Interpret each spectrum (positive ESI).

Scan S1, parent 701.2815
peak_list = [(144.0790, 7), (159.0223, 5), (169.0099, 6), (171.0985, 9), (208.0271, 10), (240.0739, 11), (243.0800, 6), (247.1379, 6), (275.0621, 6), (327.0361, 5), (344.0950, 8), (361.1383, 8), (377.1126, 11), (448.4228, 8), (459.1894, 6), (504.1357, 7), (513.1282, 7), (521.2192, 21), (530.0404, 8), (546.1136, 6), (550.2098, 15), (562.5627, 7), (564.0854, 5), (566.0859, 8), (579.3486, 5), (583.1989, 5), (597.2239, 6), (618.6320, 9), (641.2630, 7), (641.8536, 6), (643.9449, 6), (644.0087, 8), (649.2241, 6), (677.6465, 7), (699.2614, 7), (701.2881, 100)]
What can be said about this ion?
Mass differences fit C6H12O6 to 521.2192. tR 2.1 min.

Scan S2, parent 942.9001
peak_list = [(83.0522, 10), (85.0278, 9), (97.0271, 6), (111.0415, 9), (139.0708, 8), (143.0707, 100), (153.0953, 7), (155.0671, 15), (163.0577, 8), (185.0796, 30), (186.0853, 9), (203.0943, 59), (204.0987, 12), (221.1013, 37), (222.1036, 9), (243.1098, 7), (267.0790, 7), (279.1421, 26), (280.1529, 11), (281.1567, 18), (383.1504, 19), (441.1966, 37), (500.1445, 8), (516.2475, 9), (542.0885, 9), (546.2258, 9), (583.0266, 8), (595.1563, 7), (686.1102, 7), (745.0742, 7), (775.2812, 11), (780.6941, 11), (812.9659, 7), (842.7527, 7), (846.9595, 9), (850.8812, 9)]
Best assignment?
Low-mass fragments fit 143.0707 C7H11O3+, 85.0278 C4H5O2+. tR 2.3 min.

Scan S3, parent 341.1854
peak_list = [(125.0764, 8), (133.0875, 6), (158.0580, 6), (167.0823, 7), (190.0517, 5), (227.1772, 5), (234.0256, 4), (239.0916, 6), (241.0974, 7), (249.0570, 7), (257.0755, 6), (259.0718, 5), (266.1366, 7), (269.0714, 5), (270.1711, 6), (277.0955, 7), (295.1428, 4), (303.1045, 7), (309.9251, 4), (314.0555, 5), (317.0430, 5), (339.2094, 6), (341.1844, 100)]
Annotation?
Tentative composition C20H25N2O3+. A better scan would help confirm this. tR 2.8 min.

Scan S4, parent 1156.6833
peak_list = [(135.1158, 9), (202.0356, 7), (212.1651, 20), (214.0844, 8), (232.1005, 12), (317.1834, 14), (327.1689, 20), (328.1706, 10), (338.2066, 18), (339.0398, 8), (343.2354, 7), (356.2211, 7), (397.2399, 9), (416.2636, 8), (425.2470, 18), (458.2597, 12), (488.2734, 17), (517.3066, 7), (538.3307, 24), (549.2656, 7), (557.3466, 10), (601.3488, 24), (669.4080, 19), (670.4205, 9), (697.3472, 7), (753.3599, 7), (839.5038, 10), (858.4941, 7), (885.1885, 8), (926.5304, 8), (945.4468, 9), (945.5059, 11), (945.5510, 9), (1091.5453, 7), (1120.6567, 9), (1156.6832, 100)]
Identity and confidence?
Mass differences fit 2 H2O to 1120.6567. Low-mass fragments fit 135.1158 C10H15+. tR 5.0 min.

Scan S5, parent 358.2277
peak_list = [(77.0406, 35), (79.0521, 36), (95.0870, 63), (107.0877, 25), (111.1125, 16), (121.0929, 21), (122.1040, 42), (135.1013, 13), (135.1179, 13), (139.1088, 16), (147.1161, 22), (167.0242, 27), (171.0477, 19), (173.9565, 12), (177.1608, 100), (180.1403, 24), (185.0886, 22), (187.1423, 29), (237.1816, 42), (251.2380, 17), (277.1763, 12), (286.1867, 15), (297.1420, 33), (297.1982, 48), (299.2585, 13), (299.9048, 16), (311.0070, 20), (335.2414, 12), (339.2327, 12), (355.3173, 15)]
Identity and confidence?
Low-mass fragments fit 147.1161 C11H15+, 135.1013 C6H15O3+. tR 5.7 min.

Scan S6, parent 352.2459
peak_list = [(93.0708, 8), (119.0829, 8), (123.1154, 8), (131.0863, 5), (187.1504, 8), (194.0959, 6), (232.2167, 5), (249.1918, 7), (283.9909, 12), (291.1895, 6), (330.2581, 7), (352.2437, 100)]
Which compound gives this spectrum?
Ion formula C18H35NNaO4+; adduct and structure open. This ion alone may not settle the call. tR 6.0 min.

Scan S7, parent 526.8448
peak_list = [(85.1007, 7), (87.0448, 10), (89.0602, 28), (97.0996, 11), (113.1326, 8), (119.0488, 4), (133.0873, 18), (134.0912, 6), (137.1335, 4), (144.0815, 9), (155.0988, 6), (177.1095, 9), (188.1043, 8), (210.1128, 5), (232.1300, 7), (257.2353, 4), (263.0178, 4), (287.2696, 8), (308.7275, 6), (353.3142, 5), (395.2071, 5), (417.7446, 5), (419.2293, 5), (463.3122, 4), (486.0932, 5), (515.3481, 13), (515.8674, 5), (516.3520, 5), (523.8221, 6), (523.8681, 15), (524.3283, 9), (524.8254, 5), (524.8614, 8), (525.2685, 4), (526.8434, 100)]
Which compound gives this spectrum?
Low-mass fragments fit 113.1326 C8H17+, 89.0602 C4H9O2+, 85.1007 C6H13+. tR 7.0 min.

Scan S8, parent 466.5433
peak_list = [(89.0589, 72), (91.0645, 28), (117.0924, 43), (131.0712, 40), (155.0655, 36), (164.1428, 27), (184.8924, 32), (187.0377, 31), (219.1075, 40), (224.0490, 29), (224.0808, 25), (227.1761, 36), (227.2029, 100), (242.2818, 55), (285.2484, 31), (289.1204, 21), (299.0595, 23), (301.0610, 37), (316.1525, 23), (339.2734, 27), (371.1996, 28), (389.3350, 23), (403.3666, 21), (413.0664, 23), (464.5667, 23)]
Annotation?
Low-mass fragments fit 164.1428 C11H18N+, 89.0589 C4H9O2+. tR 8.2 min.

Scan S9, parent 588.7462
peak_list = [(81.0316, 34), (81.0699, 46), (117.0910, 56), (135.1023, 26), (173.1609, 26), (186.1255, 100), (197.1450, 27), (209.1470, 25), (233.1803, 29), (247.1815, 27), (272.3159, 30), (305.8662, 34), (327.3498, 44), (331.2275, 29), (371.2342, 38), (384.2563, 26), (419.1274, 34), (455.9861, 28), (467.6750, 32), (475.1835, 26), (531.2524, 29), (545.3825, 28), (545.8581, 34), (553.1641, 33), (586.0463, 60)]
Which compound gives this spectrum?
Low-mass fragments fit 117.0910 C6H13O2+, 81.0699 C6H9+. tR 9.0 min.

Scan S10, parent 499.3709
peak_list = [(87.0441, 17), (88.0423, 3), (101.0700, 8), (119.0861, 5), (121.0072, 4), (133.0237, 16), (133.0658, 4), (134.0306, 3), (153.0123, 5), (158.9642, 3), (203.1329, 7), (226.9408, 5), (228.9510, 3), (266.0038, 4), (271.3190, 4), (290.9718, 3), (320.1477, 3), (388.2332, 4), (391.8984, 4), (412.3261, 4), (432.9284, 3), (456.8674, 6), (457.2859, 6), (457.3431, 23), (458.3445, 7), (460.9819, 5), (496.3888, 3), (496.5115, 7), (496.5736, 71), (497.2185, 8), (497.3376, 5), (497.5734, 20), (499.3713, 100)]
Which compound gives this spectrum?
Low-mass fragments fit 101.0700 C4H9N2O+, 87.0441 C4H7O2+. tR 9.9 min.

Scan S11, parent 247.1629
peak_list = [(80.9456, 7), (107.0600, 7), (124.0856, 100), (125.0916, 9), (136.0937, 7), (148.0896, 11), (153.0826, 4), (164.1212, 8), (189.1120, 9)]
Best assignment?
The ion at 124.0856 would be the monomer if this is a proton-bound dimer. Low-mass fragments fit 124.0856 C6H10N3+. tR 9.9 min.

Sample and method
Sample origin: Homo sapiens
Mass spectrometer: maXis
Preparation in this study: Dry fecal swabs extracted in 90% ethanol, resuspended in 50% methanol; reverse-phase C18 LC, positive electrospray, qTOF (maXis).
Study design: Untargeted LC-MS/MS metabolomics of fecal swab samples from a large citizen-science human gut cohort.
Sample: material: feces; extract: 90% ethanol, resuspended in 50% methanol; clinical group: unhealthy (not otherwise specified)
Data set: AmericanGut3K dataset
Tags: Fecal
